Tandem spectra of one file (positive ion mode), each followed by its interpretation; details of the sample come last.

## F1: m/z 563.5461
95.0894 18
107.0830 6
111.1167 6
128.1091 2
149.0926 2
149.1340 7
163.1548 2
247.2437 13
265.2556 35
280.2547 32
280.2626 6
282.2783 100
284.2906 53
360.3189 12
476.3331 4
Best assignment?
The ion at 282.2783 would be the monomer if this is a proton-bound dimer. By mass alone: 149.1340 C11H17+, 111.1167 C8H15+. No formula scored well. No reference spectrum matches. Retention 9.3 min.

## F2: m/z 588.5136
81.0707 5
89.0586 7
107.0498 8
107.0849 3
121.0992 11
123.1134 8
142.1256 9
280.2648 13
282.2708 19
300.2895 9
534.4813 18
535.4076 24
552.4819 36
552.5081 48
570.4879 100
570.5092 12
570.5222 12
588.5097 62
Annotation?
Mass differences fit 3 H2O to 534.4813. By mass alone: 89.0586 C4H9O2+. No formula scored well. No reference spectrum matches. Retention 9.3 min.

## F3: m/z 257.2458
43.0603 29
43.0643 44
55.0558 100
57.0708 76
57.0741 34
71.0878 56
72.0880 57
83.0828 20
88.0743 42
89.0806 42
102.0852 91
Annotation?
Best ion formula, uncertain: C16H33O2+. Retention 9.3 min.

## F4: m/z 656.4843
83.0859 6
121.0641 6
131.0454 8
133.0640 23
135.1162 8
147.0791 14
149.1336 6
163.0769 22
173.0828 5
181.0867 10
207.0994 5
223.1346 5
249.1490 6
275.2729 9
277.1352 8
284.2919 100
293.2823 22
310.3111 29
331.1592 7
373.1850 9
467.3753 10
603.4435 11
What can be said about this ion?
By mass alone: 149.1336 C11H17+, 83.0859 C6H11+. No formula scored well. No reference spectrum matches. Retention 9.3 min.

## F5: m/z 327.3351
55.0570 11
57.0730 13
67.0555 9 [C5H7+]
69.0714 26 [C5H9+]
81.0704 15 [C6H9+]
83.0870 23 [C6H11+]
93.0693 9 [C7H9+]
95.0860 21 [C7H11+]
97.0651 9 [C6H9O+]
97.1022 15 [C7H13+]
100.0782 9
109.1014 8 [C8H13+]
111.1188 12
114.0916 12 [C6H12NO+]
121.1018 12 [C9H13+]
135.1191 14
139.1114 8 [C9H15O+]
149.1327 9 [C11H17+]
268.2997 10 [C18H38N+ (C2H5NO lost)]
275.2743 32
293.2824 19
310.3101 100 [C20H40NO+ (NH3 lost)]
What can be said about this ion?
Likely formula C20H42N2O ([M+H]+, ion C20H43N2O+). Retention 9.3 min.

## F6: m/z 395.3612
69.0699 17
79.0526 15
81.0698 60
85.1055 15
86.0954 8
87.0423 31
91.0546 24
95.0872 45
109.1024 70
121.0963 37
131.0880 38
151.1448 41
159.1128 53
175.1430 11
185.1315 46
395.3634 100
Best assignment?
By mass alone: 121.0963 C4H13N2O2+, 109.1024 C8H13+, 91.0546 C7H7+, 86.0954 C5H12N+, 69.0699 C5H9+. Formula candidates: C24H47N2O2+, score 0.23. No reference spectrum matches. Retention 9.3 min.

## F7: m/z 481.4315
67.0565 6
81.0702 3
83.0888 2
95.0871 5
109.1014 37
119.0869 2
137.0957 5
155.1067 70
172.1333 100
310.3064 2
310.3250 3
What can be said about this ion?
By mass alone: 109.1014 C8H13+. Formula candidates: C29H57N2O3+, score 0.21. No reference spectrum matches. Retention 9.4 min.

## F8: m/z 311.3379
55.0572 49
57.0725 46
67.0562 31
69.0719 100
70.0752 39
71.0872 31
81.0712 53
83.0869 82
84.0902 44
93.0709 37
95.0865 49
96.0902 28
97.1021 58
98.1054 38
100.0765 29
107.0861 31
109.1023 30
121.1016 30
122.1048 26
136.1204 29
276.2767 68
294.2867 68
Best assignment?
By mass alone: 109.1023 C8H13+, 107.0861 C8H11+, 97.1021 C7H13+, 95.0865 C7H11+, 93.0709 C7H9+, 83.0869 C6H11+, 81.0712 C6H9+. No formula scored well. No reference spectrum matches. Retention 9.4 min.

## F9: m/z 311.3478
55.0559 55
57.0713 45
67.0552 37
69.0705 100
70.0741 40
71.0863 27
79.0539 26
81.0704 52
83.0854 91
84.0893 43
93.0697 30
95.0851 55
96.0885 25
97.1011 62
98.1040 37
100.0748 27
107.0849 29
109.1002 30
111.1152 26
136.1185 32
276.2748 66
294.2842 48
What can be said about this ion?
By mass alone: 97.1011 C7H13+, 83.0854 C6H11+, 81.0704 C6H9+, 71.0863 C5H11+, 69.0705 C5H9+, 67.0552 C5H7+, 57.0713 C4H9+. No formula scored well. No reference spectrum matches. Retention 9.4 min.

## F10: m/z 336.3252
55.0561 41
67.0554 52 [C5H7+]
69.0704 48 [C5H9+]
79.0567 28
81.0702 85 [C6H9+]
83.0856 44 [C6H11+]
93.0706 25 [C7H9+]
95.0846 100 [C7H11+]
97.0993 31
100.0750 15 [C5H10NO+]
107.0857 20 [C8H11+]
109.0996 59
119.0840 22
121.0992 32
123.1150 25
135.1174 16 [C10H15+]
153.1270 15 [C10H17O+]
161.1275 23
175.1453 16
301.2881 51 [C22H37+ (H2O + NH3 lost)]
319.2951 91
336.3221 41
What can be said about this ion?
Best ion formula, uncertain: C22H42NO+. Retention 9.4 min.

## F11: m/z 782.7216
275.2751 9 [C20H35+]
310.3138 15
363.3550 28
381.3643 33
383.2805 5 [C22H39O5+]
407.3760 20
437.3976 18 [C28H53O3+]
455.3968 93
455.4120 100 [C28H55O4+]
473.4216 3
585.4252 3
729.5417 14
747.5804 11
What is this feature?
Best ion formula, uncertain: C48H96NO6+. Retention 9.4 min.

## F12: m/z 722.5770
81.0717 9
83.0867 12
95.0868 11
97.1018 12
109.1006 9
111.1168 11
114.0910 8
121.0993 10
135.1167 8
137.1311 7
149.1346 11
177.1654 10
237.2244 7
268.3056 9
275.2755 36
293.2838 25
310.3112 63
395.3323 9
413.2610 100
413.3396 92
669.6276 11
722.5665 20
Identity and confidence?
By mass alone: 111.1168 C8H15+, 97.1018 C7H13+, 95.0868 C7H11+, 83.0867 C6H11+. No formula scored well. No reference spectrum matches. Retention 9.4 min.

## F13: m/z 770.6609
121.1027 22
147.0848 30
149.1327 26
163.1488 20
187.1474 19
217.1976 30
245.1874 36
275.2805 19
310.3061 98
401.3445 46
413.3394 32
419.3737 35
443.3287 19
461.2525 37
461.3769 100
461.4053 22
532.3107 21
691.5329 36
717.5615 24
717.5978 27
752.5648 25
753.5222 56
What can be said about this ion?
By mass alone: 163.1488 C12H19+, 149.1327 C11H17+, 121.1027 C9H13+. No formula scored well. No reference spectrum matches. Retention 9.4 min.

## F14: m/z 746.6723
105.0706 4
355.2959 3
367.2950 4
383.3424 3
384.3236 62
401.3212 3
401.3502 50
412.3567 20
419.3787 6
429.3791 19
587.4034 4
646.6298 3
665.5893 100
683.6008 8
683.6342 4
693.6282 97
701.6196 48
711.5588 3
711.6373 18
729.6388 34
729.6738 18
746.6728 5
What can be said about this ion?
Mass differences fit H2O + NH3 to 711.6373, C2H7N to 701.6196. No formula scored well. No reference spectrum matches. Retention 9.5 min.

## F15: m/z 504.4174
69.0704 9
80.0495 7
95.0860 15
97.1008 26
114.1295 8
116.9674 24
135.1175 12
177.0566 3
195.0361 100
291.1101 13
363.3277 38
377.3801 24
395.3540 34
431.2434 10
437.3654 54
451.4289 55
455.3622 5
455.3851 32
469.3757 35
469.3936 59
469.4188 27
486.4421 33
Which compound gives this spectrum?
By mass alone: 135.1175 C10H15+, 97.1008 C7H13+, 95.0860 C7H11+, 69.0704 C5H9+. No formula scored well. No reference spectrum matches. Retention 9.5 min.

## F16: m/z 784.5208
100.1192 8
147.1200 13
149.1294 7 [C6H17N2O2+]
219.1732 100
295.2264 7 [C18H31O3+]
310.3161 15
355.2826 10 [C21H39O4+]
384.3207 13 [C21H42N3O3+]
384.3325 8
423.3614 50
475.3613 27
577.4830 10
587.4366 10
587.4497 25 [C40H59O3+]
665.5814 18
665.6087 11
665.6433 18
667.5944 7
683.6071 14
749.5522 43
749.6317 26
784.5323 15 [C48H70N3O6+ precursor]
Annotation?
Best ion formula, uncertain: C48H70N3O6+. This ion alone may not settle the call. Retention 9.5 min.

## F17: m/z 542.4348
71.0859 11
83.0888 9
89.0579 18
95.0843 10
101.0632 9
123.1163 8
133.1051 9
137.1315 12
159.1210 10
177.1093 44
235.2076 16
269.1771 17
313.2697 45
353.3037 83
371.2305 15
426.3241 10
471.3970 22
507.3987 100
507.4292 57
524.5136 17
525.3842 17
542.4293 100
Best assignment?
Mass differences fit H2O + NH3 to 507.3987. By mass alone: 71.0859 C5H11+. No formula scored well. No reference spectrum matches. Retention 9.5 min.

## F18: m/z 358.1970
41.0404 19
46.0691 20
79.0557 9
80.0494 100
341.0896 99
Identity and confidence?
Best ion formula, uncertain: C21H28NO4+. Retention 9.5 min.

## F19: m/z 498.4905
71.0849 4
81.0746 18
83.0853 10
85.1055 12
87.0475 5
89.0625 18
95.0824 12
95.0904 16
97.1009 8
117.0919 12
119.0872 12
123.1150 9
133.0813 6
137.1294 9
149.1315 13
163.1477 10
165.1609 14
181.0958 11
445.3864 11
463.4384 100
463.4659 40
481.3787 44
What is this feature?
Best ion formula, uncertain: C31H64NO3+. A better scan would help confirm this. Much of the strong signal is not assigned to this ion. Retention 9.5 min.

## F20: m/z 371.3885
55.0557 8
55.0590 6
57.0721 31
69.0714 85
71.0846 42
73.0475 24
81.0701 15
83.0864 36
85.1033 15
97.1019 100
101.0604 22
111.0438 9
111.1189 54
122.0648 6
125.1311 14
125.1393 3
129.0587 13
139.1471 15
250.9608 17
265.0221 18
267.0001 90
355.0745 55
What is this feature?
Likely formula C24H50O2 ([M+H]+, ion C24H51O2+). Retention 9.6 min.

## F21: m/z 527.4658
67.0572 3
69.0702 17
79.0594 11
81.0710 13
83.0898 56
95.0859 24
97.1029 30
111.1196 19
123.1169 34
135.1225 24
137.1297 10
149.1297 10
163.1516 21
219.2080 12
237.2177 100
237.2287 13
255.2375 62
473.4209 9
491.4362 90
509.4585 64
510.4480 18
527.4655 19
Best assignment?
Best ion formula, uncertain: C32H63O5+. Much of the strong signal is not assigned to this ion. Retention 9.7 min.

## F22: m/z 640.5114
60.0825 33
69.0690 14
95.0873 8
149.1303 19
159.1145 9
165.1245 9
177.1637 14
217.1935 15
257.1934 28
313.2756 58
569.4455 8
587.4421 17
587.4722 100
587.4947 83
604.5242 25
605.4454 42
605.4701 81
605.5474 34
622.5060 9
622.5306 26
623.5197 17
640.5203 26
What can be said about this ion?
Best ion formula, uncertain: C37H70NO7+. Retention 9.7 min.

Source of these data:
Source given for the study: unidentified soil organisms
Acquired on: TripleTOF 5600
Method: positive mode, TripleTOF 5600
Material: soil
Project: Nitrogen deposition soil samples
